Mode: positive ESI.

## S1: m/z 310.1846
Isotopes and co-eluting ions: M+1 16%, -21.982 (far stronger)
244.237 : 32.7, 180.074 : 31.7 C6H11N3NaO2+ loss of C6H14N2O, 179.091 : 100.0 C6H12N4NaO+ loss of C6H13NO2, 177.800 : 30.9, 137.006 : 29.2, 63.921 : 36.4
Assignment: C12H25N5NaO3+; most likely C12H25N5O3 as [M+Na]+. No structure assigned. A better scan would help confirm this. Confidence 0.92. RT = 10.7 min Energy setting: 50.

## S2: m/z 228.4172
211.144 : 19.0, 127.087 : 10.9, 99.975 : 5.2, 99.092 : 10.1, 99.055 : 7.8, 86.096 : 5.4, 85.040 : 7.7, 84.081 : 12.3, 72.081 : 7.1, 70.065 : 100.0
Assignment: No formula scored well. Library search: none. RT = 10.7 min Energy setting: 50.

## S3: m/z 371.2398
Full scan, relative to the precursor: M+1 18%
371.240 : 17.7 precursor, 354.214 : 3.9, 284.173 : 2.2, 257.161 : 3.2, 197.128 : 4.0 C10H17N2O2+ loss of C6H14N4O2, 175.119 : 25.8 C6H15N4O2+ loss of C10H16N2O2, 169.133 : 14.7 C9H17N2O+, 158.092 : 4.8 C6H12N3O2+, 142.097 : 3.5, 130.097 : 3.2, 116.071 : 6.8 C5H10NO2+, 115.086 : 2.9, 114.102 : 2.7, 112.087 : 2.3, 72.081 : 13.0 C4H10N+, 70.065 : 100.0 C4H8N+, 60.056 : 8.1
Assignment: Tentatively prolylvalylarginine, CC(C)C(NC(=O)C1CCCN1)C(=O)NC(CCCN=C(N)N)C(=O)O or a related isomer (C16H30N6O4, [M+H]+). Confidence 0.66. RT = 10.7 min Energy setting: 50.
Chance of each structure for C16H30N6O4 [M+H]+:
- prolylvalylarginine, CC(C)C(NC(=O)C1CCCN1)C(=O)NC(CCCN=C(N)N)C(=O)O, p=66%
- something else, p=34%

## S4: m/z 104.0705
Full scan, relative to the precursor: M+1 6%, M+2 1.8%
104.071 : 8.2 precursor, 87.044 : 2.3, 74.060 : 4.7 C3H8NO+ loss of CH2O, 61.011 : 46.1, 58.065 : 4.6 C3H8N+ loss of CH2O2, 57.033 : 8.0 C3H5O+ loss of CH5NO, 56.049 : 100.0 C3H6N+ loss of CH4O2
Assignment: C4H10NO2+; most likely C4H9NO2 as [M+H]+. No structure assigned. Confidence 0.86. RT = 10.7 min Energy setting: 50.
Chance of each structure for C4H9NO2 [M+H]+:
- (3-aminooxetan-3-yl)methanol, NC1(CO)COC1, p=11%
- something else, p=89%

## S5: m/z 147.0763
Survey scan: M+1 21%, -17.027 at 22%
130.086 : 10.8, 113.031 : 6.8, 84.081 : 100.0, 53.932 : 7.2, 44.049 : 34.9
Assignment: By mass alone: 84.081 C5H10N+, 44.049 C2H6N+. Often a marker: 84.081 (lysine or pipecolate immonium); isomers are possible. No formula scored well. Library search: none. RT = 10.7 min Energy setting: 50.

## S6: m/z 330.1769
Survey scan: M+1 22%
330.179 : 18.8 precursor, 271.129 : 26.3 C12H19N2O5+ loss of CH5N3, 182.910 : 8.4, 173.091 : 9.7, 152.144 : 9.1 C10H18N+ loss of C3H6N4O5, 129.102 : 20.4 C6H13N2O+, 98.096 : 12.9 C6H12N+, 96.081 : 100.0 C6H10N+, 84.081 : 52.1 C5H10N+, 70.065 : 48.0 C4H8N+, 63.082 : 9.0, 56.049 : 9.2 C3H6N+
Assignment: Best ion formula, uncertain: C13H24N5O5+. Confidence 0.67. RT = 10.7 min Energy setting: 50.

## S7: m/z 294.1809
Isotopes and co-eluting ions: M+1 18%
294.181 : 2.5 precursor, 147.113 : 19.9 C6H15N2O2+ loss of C9H9NO, 130.086 : 22.2 C6H12NO2+ loss of C9H12N2O, 129.102 : 16.1 C6H13N2O+ loss of C9H11NO2, 120.081 : 60.8 C8H10N+ loss of C7H14N2O3, 103.054 : 4.2 C8H7+ loss of C7H17N3O3, 101.107 : 2.1, 84.081 : 100.0 C5H10N+, 56.049 : 2.1
Assignment: [M+H]+ of C15H23N3O3; probably phenylalanyllysine, NCCCCC(NC(=O)C(N)Cc1ccccc1)C(=O)O or a near isomer. Likely class: Carboxylic acids and derivatives. Confidence 0.75. RT = 10.7 min Energy setting: 50.
Chance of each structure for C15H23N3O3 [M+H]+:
- phenylalanyllysine, NCCCCC(NC(=O)C(N)Cc1ccccc1)C(=O)O, p=75%
- Lysylphenylalanine, NCCCCC(N)C(=O)NC(Cc1ccccc1)C(=O)O, p=3%
- something else, p=22%

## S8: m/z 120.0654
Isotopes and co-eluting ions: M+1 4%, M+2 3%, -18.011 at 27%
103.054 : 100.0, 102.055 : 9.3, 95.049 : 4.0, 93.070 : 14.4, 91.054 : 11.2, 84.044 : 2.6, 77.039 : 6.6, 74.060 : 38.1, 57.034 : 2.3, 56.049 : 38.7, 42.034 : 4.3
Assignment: The ion is C4H10NO3+. RT = 10.7 min Energy setting: 50.

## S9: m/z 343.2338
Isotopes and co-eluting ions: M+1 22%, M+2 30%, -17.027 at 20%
294.735 : 6.7, 263.250 : 7.3, 183.149 : 9.7 C10H19N2O+ loss of C6H12N2O3, 129.102 : 99.3 C6H13N2O+, 127.087 : 17.2 C6H11N2O+, 116.071 : 19.8 C5H10NO2+, 84.081 : 100.0 C5H10N+, 72.081 : 11.3 C4H10N+, 70.065 : 64.9 C4H8N+
Assignment: Tentatively Lys-Val-Pro, CC(C)C(NC(=O)C(N)CCCCN)C(=O)N1CCCC1C(=O)O or a related isomer (C16H30N4O4, [M+H]+). Confidence 0.50. RT = 10.8 min Energy setting: 50.
Chance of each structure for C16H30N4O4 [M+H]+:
- Lys-Val-Pro, CC(C)C(NC(=O)C(N)CCCCN)C(=O)N1CCCC1C(=O)O, p=38%
- Val-Lys-Pro, CC(C)C(N)C(=O)NC(CCCCN)C(=O)N1CCCC1C(=O)O, p=3%
- something else, p=59%

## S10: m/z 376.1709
369.018 : 16.7, 198.243 : 19.8, 126.122 : 16.6, 102.055 : 22.1 C4H8NO2+, 86.096 : 100.0 C5H12N+, 84.081 : 25.7 C5H10N+, 84.044 : 92.5 C4H6NO+, 72.081 : 39.9 C4H10N+
Assignment: Tentatively Asp-Leu-Glu, CC(C)CC(NC(=O)C(N)CC(=O)O)C(=O)NC(CCC(=O)O)C(=O)O or a related isomer (C15H25N3O8, [M+H]+). Confidence 0.52. RT = 10.8 min Energy setting: 50.
Chance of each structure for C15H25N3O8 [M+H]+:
- Leu-Asp-Glu, CC(C)CC(N)C(=O)NC(CC(=O)O)C(=O)NC(CCC(=O)O)C(=O)O, p=14%
- Leu-Glu-Asp, CC(C)CC(N)C(=O)NC(CCC(=O)O)C(=O)NC(CC(=O)O)C(=O)O, p=4%
- Asp-Leu-Glu, CC(C)CC(NC(=O)C(N)CC(=O)O)C(=O)NC(CCC(=O)O)C(=O)O, p=4%
- something else, p=78%

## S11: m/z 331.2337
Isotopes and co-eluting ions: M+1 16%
197.165 : 5.6 C11H21N2O+ loss of C4H10N2O3, 152.143 : 2.5, 129.102 : 36.8 C6H13N2O+, 101.107 : 3.4, 86.096 : 13.4 C5H12N+, 84.081 : 100.0 C5H10N+, 56.049 : 2.4
Assignment: Tentatively Lys-Ala-Leu, CC(C)CC(NC(=O)C(C)NC(=O)C(N)CCCCN)C(=O)O or a related isomer (C15H30N4O4, [M+H]+). Likely class: Polypeptides. Confidence 0.52. RT = 10.8 min Energy setting: 50.
Chance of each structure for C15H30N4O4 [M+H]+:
- Lys-Ala-Ile, CCC(C)C(NC(=O)C(C)NC(=O)C(N)CCCCN)C(=O)O, p=30%
- Lys-Ala-Leu, CC(C)CC(NC(=O)C(C)NC(=O)C(N)CCCCN)C(=O)O, p=12%
- Lys-Ile-Ala, CCC(C)C(NC(=O)C(N)CCCCN)C(=O)NC(C)C(=O)O, p=5%
- something else, p=53%

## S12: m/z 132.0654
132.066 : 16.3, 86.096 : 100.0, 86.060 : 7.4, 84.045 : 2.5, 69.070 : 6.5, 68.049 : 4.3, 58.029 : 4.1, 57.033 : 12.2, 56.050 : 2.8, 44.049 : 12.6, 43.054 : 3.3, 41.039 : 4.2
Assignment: The ion is C5H10NO3+. Much of the strong signal is not assigned to this ion. The spectrum may be mixed. RT = 10.8 min Energy setting: 50.

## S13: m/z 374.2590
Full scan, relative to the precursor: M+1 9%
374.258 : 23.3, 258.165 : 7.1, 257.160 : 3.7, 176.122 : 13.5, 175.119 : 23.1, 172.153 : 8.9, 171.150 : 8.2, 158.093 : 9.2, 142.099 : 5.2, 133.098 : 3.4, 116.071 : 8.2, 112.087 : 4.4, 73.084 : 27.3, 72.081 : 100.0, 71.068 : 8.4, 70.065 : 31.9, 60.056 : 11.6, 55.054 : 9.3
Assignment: Best ion formula, uncertain: C16H33N6O4+. The selected precursor is its M+1 isotope peak. Confidence 0.78. RT = 10.8 min Energy setting: 50.

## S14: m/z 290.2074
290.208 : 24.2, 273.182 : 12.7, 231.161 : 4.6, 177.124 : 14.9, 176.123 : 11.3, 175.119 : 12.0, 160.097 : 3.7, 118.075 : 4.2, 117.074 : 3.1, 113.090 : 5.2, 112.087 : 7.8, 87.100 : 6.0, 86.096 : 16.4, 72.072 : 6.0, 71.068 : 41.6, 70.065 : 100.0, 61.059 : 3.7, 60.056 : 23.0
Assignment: By mass alone: 112.087 C5H10N3+, 86.096 C5H12N+, 70.065 C4H8N+. Often a marker: 86.096 (leucine or isoleucine immonium), 70.065 (proline immonium); isomers are possible. No formula scored well. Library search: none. The spectrum may be mixed. RT = 10.8 min Energy setting: 50.

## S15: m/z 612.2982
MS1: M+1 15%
470.351 : 14.3, 286.140 : 62.0 C12H20N3O5+, 189.087 : 52.1 C7H13N2O4+, 171.077 : 25.9 C7H11N2O3+, 143.082 : 25.3 C6H11N2O2+, 127.087 : 19.6 C6H11N2O+, 86.060 : 69.2 C4H8NO+, 80.104 : 12.7, 70.065 : 100.0 C4H8N+
Assignment: Best ion formula, uncertain: C26H42N7O10+. Confidence 0.78. RT = 10.8 min Energy setting: 50.

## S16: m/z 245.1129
154.076 : 3.7, 98.060 : 3.8, 86.096 : 100.0 C5H12N+ loss of C5H5NO5, 84.081 : 3.5, 70.065 : 97.3 C4H8N+ loss of C6H9NO5, 69.070 : 6.0 C5H9+ loss of C5H8N2O5
Assignment: Best ion formula, uncertain: C10H17N2O5+. Confidence 0.63. The spectrum may be mixed. RT = 10.8 min Energy setting: 50.
Chance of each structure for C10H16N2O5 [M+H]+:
- Prolylglutamic acid, O=C(O)CCC(NC(=O)C1CCCN1)C(=O)O, p=13%
- Glu-Pro, NC(CCC(=O)O)C(=O)N1CCCC1C(=O)O, p=3%
- something else, p=84%

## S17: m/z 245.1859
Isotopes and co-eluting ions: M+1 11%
120.081 : 5.6 C8H10N+ loss of C4H15NO3, 109.023 : 3.6, 86.096 : 100.0 C5H12N+ loss of C7H13NO3, 84.081 : 6.1 C5H10N+ loss of C7H15NO3, 70.065 : 85.3 C4H8N+ loss of C8H17NO3, 69.070 : 11.2 C5H9+ loss of C7H16N2O3
Assignment: Tentatively H-Leu-Ile-OH, CCC(C)C(NC(=O)C(N)CC(C)C)C(=O)O or a related isomer (C12H24N2O3, [M+H]+). Likely class: Carboxylic acids and derivatives. Confidence 0.57. RT = 10.8 min Energy setting: 50.

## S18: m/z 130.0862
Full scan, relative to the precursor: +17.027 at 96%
130.086 : 18.0 precursor, 84.081 : 100.0 C5H10N+ loss of CH2O2, 84.044 : 93.1 C4H6NO+ loss of C2H6O, 70.065 : 2.8, 56.049 : 9.9 C3H6N+ loss of C3H6O2
Assignment: [M+H]+ of C6H11NO2; best candidate, uncertain: Pipecolic acid, O=C(O)C1CCCCN1. Confidence 0.70. RT = 10.8 min Energy setting: 50.
Chance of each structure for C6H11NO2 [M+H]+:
- Pipecolic acid, O=C(O)C1CCCCN1, p=70%
- something else, p=30%

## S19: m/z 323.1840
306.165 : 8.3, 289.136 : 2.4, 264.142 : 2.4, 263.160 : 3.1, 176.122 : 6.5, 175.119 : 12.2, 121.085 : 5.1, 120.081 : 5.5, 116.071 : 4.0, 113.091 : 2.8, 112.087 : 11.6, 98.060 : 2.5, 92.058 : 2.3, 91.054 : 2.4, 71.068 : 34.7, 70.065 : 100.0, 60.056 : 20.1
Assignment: By mass alone: 120.081 C8H10N+, 112.087 C5H10N3+, 70.065 C4H8N+. Often a marker: 70.065 (proline immonium); isomers are possible. No formula scored well. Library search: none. The spectrum may be mixed. RT = 10.8 min Energy setting: 50.

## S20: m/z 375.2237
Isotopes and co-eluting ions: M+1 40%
211.189 : 12.2, 201.124 : 40.2 C9H17N2O3+ loss of C7H14N2O3, 176.122 : 15.7, 175.119 : 13.1 C6H15N4O2+, 147.976 : 12.1 C2N2O6+•, 147.113 : 29.1 C6H15N2O2+, 130.086 : 30.4 C6H12NO2+, 129.103 : 52.5 C6H13N2O+, 86.096 : 63.9 C5H12N+, 84.081 : 100.0 C5H10N+, 78.888 : 13.4, 73.084 : 24.0, 72.081 : 71.7 C4H10N+, 70.065 : 37.2 C4H8N+
Assignment: Tentatively aspartylisoleucyllysine, CCC(C)C(NC(=O)C(N)CC(=O)O)C(=O)NC(CCCCN)C(=O)O or a related isomer (C16H30N4O6, [M+H]+). Confidence 0.52. RT = 10.8 min Energy setting: 50.
Chance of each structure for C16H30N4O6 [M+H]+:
- aspartylisoleucyllysine, CCC(C)C(NC(=O)C(N)CC(=O)O)C(=O)NC(CCCCN)C(=O)O, p=35%
- something else, p=65%

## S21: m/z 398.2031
223.156 : 25.3 C11H19N4O+ loss of C6H9NO5, 180.865 : 12.9, 178.134 : 23.2 C10H16N3+, 110.071 : 100.0 C5H8N3+, 86.096 : 15.0 C5H12N+, 58.970 : 12.4
Assignment: Tentatively CCC(C)C(NC(=O)C(N)Cc1cnc[nH]1)C(=O)NC(CCC(=O)O)C(=O)O or a related isomer (C17H27N5O6, [M+H]+). Likely class: Polypeptides. Confidence 0.52. RT = 10.8 min Energy setting: 50.
Chance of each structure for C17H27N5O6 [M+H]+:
- CCC(C)C(NC(=O)C(N)Cc1cnc[nH]1)C(=O)NC(CCC(=O)O)C(=O)O, p=40%
- CC(C)CC(NC(=O)C(N)Cc1cnc[nH]1)C(=O)NC(CCC(=O)O)C(=O)O, p=8%
- something else, p=52%

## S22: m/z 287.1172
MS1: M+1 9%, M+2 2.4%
269.107 : 2.2, 175.119 : 4.2 C6H15N4O2+ loss of C5H4OS, 166.061 : 2.7, 156.077 : 54.8 C6H10N3O2+ loss of C5H9NOS, 148.087 : 3.8, 110.071 : 100.0 C5H8N3+ loss of C6H11NO3S, 104.053 : 8.4 C4H10NS+ loss of C7H9N3O3, 95.060 : 8.0 C5H7N2+ loss of C6H12N2O3S, 93.045 : 2.9, 83.060 : 6.1 C4H7N2+, 70.065 : 12.4 C4H8N+, 61.011 : 13.5 C2H5S+, 60.056 : 2.1, 56.049 : 18.4 C3H6N+
Assignment: [M+H]+ of C11H18N4O3S; probably methionylhistidine, CSCCC(N)C(=O)NC(Cc1cnc[nH]1)C(=O)O or a near isomer. Confidence 0.76. RT = 10.8 min Energy setting: 50.
Chance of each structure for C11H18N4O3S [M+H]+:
- methionylhistidine, CSCCC(N)C(=O)NC(Cc1cnc[nH]1)C(=O)O, p=76%
- something else, p=24%

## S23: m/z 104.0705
104.071 : 7.9 precursor, 87.044 : 2.3, 74.060 : 6.5 C3H8NO+ loss of CH2O, 61.011 : 42.8, 58.065 : 6.5 C3H8N+ loss of CH2O2, 57.033 : 7.5 C3H5O+ loss of CH5NO, 56.049 : 100.0 C3H6N+ loss of CH4O2
Assignment: C4H10NO2+; most likely C4H9NO2 as [M+H]+. No structure assigned. Confidence 0.86. RT = 10.8 min Energy setting: 50.
Chance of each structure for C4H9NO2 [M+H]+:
- (3-aminooxetan-3-yl)methanol, NC1(CO)COC1, p=11%
- something else, p=89%

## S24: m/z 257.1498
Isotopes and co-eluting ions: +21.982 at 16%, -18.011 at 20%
98.096 : 100.0 C6H12N+ loss of C6H9NO4, 98.060 : 25.4 C5H8NO+ loss of C7H13NO3, 72.081 : 15.7 C4H10N+ loss of C8H11NO4, 70.065 : 25.2 C4H8N+ loss of C8H13NO4
Assignment: C12H21N2O4+; most likely C12H20N2O4 as [M+H]+. No structure assigned. Confidence 0.74. RT = 10.8 min Energy setting: 50.
Chance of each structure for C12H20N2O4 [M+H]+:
- CCC(C)C(NC(=O)CN1CCCC1=O)C(=O)O, p=10%
- CC(C)CC(NC(=O)C1CCCN1C=O)C(=O)O (in silico), p=6%
- CCC(C)C(NC(=O)C1CCCN1C=O)C(=O)O (in silico), p=5%
- CC(C)CC(NC(=O)CN1CCCC1=O)C(=O)O, p=3%
- something else, p=76%

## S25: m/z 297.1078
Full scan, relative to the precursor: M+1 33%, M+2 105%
182.080 : 40.4 C9H12NO3+ loss of C4H5NO3, 156.067 : 37.1 C10H8N2+•, 153.146 : 36.8, 136.076 : 100.0 C8H10NO+ loss of C5H7NO5, 84.081 : 40.5 C5H10N+, 70.065 : 36.9 C4H8N+, 70.029 : 58.8 C3H4NO+, 63.010 : 34.3 C4HN+•
Assignment: C13H17N2O6+; most likely C13H16N2O6 as [M+H]+. No structure assigned. Confidence 0.74. RT = 10.8 min Energy setting: 50.
Chance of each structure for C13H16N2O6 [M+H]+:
- Aspartyltyrosine, NC(CC(=O)O)C(=O)NC(Cc1ccc(O)cc1)C(=O)O, p=42%
- Tyrosyl-Aspartate, NC(Cc1ccc(O)cc1)C(=O)NC(CC(=O)O)C(=O)O, p=5%
- something else, p=53%

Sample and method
Species: Escherichia coli
Instrument: Thermo Orbitrap Exploris 240
Run details: material: culture supernatant; dose: 4x MIC; strain: clinical isolate; time: 4 h
Title: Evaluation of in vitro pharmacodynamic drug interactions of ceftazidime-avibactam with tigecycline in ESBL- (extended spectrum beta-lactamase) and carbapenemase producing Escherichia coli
